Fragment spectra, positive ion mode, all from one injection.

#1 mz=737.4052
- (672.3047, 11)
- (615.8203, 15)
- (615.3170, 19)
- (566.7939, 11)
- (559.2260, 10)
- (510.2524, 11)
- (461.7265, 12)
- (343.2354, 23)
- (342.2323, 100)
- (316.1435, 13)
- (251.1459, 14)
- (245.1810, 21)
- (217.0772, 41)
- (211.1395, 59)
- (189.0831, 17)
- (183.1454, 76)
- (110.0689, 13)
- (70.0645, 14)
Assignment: Small ions: 70.0645 C4H8N+. No formula scored well. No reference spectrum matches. RT 270 s.

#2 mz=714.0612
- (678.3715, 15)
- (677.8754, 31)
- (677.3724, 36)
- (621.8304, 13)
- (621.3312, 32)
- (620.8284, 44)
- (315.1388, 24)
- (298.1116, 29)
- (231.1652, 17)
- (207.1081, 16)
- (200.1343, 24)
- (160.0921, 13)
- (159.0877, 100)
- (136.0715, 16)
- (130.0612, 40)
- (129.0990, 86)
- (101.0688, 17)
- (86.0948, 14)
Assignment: No formula scored well. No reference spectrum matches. RT 249 s.

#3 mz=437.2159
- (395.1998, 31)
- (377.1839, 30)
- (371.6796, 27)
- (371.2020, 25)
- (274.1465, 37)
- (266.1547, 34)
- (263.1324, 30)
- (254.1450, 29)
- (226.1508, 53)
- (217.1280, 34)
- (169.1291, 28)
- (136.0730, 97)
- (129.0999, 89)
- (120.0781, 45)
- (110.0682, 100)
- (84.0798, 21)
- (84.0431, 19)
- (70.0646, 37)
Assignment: Small ions: 84.0798 C5H10N+, 70.0646 C4H8N+. Often a marker: 84.0798 (lysine or pipecolate immonium), 70.0646 (proline immonium); isomers are possible. No formula scored well. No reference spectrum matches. RT 223 s.

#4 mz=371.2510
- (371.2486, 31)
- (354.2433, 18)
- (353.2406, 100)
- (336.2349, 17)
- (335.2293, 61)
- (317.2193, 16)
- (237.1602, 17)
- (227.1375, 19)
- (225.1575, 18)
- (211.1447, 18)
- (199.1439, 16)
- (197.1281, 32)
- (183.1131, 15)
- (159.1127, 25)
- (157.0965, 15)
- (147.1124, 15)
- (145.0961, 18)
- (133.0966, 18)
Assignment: Precursor loses H2O to 353.2406, 2 H2O to 335.2293, 3 H2O to 317.2193. Small ions: 145.0961 C6H13N2O2+. No formula scored well. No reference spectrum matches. RT 294 s.

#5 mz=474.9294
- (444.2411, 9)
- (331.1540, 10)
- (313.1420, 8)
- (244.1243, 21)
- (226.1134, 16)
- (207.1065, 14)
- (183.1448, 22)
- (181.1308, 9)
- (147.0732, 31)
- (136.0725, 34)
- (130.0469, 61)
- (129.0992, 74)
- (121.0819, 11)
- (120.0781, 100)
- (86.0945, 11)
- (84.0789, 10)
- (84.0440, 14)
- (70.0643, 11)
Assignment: Small ions: 84.0440 C4H6NO+, 70.0643 C4H8N+. No formula scored well. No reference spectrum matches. RT 214 s.

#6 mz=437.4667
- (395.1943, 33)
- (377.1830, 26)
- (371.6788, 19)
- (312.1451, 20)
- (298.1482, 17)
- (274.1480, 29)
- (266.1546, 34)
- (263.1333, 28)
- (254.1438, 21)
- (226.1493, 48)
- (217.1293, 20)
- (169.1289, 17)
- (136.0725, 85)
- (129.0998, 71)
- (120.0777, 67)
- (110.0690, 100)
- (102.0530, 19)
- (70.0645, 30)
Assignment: Small ions: 70.0645 C4H8N+. Often a marker: 70.0645 (proline immonium); isomers are possible. No formula scored well. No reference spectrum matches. RT 225 s.

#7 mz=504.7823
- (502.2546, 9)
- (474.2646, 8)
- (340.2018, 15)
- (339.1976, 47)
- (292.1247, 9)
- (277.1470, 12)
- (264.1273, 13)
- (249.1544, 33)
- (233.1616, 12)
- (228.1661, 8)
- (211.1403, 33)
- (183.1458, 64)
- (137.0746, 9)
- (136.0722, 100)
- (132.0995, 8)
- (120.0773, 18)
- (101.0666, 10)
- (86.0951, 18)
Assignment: Small ions: 86.0951 C5H12N+. Often a marker: 86.0951 (leucine or isoleucine immonium); isomers are possible. No formula scored well. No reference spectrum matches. RT 256 s.

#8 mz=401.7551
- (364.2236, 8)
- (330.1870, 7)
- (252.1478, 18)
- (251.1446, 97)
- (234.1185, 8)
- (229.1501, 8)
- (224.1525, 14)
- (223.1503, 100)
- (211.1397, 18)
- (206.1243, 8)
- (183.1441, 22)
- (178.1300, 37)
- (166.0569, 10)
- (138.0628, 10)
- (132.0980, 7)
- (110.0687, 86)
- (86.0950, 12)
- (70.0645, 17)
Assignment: Small ions: 86.0950 C5H12N+, 70.0645 C4H8N+. Often a marker: 70.0645 (proline immonium); isomers are possible. No formula scored well. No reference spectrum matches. RT 250 s.

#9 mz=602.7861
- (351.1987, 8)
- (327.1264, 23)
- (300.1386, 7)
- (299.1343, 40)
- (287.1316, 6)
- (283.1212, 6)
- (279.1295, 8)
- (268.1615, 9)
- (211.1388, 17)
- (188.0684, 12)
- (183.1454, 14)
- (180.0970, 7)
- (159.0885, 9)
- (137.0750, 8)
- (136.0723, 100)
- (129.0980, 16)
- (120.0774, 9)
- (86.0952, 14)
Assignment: Small ions: 86.0952 C5H12N+. No formula scored well. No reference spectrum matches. RT 215 s.

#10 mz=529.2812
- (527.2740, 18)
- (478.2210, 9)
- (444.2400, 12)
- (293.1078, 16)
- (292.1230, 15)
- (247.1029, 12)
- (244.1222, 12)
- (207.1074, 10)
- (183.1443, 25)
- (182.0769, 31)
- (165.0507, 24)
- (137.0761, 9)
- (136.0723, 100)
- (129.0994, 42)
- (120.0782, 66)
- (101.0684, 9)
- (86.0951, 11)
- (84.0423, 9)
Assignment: Small ions: 86.0951 C5H12N+. No formula scored well. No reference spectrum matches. RT 226 s.

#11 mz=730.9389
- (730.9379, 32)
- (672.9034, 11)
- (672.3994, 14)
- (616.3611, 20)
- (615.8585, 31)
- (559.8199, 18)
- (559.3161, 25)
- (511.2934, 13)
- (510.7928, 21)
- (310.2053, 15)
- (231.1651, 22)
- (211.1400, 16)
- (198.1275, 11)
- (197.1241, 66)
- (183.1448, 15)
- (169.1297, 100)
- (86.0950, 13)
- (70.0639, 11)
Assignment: Small ions: 86.0950 C5H12N+, 70.0639 C4H8N+. No formula scored well. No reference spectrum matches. RT 267 s.

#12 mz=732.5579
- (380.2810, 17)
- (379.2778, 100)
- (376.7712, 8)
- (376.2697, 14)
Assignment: Formula candidates: C40H79NO8P+ 0.15. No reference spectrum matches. RT 488 s.

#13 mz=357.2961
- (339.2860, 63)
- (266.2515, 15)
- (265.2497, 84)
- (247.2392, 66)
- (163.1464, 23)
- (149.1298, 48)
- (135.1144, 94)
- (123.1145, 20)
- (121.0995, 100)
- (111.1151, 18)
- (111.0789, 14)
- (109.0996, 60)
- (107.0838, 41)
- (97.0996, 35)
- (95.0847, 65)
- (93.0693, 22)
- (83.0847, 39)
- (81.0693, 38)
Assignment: Precursor loses H2O to 339.2860. Small ions: 93.0693 C7H9+, 83.0847 C6H11+, 81.0693 C6H9+. No formula scored well. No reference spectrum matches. RT 481 s.

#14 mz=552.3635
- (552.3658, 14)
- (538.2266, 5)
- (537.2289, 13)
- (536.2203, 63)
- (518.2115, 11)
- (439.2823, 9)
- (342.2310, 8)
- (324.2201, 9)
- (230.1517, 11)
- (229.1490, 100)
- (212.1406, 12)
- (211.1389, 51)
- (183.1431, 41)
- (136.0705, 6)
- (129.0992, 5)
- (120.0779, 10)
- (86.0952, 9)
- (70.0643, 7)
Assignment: Small ions: 86.0952 C5H12N+, 70.0643 C4H8N+. No formula scored well. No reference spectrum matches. RT 243 s.

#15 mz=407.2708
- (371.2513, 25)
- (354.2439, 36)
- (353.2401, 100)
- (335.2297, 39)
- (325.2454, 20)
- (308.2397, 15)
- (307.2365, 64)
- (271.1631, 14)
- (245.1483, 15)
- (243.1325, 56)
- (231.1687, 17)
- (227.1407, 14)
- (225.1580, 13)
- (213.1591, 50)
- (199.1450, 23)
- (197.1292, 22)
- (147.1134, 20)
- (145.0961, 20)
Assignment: Precursor loses 3 H2O to 353.2401. Small ions: 145.0961 C6H13N2O2+. No formula scored well. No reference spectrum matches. RT 295 s.

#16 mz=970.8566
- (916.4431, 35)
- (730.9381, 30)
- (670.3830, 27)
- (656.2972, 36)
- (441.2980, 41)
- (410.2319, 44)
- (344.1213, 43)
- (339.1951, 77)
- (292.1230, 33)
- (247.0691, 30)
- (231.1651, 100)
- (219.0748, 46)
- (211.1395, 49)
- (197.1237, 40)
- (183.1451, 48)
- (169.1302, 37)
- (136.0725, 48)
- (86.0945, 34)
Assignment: No formula scored well. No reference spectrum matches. RT 308 s.

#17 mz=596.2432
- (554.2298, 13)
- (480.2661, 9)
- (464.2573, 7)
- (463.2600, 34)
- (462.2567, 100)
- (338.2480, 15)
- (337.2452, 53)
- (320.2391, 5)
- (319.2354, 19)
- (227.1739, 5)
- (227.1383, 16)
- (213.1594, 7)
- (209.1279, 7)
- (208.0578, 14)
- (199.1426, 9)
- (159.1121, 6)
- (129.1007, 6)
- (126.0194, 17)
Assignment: Precursor loses C2H2O to 554.2298. Small ions: 126.0194 C5H4NO3+. No formula scored well. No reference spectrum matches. RT 240 s.

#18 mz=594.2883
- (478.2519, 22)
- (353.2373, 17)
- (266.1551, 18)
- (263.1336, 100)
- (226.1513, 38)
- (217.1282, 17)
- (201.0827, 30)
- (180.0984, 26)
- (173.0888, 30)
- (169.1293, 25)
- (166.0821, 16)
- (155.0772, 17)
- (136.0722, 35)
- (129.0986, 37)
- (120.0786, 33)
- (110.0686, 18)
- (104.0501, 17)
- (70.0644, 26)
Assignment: Small ions: 104.0501 C7H6N+, 70.0644 C4H8N+. Often a marker: 70.0644 (proline immonium); isomers are possible. No formula scored well. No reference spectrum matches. RT 225 s.

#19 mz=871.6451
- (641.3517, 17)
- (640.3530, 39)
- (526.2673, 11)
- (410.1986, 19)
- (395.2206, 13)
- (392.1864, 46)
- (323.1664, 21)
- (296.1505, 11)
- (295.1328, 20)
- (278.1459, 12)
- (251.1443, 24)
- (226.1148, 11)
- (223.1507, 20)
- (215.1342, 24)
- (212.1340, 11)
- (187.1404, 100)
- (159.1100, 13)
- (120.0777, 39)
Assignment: No formula scored well. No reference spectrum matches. RT 310 s.

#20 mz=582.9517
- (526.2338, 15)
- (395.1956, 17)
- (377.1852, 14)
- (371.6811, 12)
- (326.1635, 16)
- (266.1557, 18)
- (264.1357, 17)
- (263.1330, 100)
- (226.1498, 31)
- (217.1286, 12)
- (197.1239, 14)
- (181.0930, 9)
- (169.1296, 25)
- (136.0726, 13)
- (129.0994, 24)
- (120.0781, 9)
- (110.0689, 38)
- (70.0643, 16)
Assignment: Small ions: 70.0643 C4H8N+. Often a marker: 70.0643 (proline immonium); isomers are possible. No formula scored well. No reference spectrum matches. RT 225 s.

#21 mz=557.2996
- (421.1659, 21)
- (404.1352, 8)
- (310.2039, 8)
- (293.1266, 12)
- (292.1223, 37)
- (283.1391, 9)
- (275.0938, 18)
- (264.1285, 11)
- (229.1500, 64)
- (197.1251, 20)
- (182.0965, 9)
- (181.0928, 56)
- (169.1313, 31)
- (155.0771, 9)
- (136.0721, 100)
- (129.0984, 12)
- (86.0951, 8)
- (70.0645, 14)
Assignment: Small ions: 86.0951 C5H12N+, 70.0645 C4H8N+. No formula scored well. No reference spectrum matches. RT 248 s.

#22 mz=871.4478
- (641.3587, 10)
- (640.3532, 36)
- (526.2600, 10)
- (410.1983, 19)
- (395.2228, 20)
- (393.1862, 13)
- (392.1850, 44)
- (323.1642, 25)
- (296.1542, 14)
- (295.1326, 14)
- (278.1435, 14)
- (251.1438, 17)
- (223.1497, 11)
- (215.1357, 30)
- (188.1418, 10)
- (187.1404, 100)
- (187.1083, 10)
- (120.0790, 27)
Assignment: No formula scored well. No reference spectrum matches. RT 305 s.

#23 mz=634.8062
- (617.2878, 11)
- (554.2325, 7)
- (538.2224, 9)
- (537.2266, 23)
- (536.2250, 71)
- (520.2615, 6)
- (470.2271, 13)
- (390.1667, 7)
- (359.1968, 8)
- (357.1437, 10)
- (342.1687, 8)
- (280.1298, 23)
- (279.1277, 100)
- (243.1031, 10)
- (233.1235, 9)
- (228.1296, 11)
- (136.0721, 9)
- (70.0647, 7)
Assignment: Small ions: 70.0647 C4H8N+. No formula scored well. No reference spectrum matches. RT 236 s.

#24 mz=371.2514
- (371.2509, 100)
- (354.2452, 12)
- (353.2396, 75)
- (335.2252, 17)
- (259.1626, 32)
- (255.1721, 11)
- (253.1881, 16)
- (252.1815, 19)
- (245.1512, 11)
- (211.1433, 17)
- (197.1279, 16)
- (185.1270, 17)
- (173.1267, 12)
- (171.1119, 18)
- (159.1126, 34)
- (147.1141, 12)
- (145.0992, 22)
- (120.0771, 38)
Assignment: Precursor loses H2O to 353.2396. Formula candidates: C17H34F3N2O3+ 0.19. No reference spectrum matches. RT 268 s.

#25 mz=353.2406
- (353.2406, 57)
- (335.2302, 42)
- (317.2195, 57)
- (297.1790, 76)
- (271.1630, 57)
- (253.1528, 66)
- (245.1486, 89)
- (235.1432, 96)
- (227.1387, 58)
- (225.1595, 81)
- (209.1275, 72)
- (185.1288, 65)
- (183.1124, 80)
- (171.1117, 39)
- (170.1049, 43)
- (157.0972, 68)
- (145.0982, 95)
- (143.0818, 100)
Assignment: Precursor loses H2O to 335.2302, 2 H2O to 317.2195, C4H8 to 297.1790. No formula scored well. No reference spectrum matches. RT 293 s.

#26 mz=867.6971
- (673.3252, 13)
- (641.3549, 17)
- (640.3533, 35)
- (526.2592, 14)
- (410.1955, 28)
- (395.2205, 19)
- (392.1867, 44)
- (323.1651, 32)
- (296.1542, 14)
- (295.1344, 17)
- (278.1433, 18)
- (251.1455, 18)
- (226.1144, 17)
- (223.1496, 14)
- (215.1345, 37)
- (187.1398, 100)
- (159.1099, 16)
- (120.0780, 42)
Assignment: No formula scored well. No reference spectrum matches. RT 302 s.

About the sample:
Sample origin: Mus musculus
Acquired on: impact
Study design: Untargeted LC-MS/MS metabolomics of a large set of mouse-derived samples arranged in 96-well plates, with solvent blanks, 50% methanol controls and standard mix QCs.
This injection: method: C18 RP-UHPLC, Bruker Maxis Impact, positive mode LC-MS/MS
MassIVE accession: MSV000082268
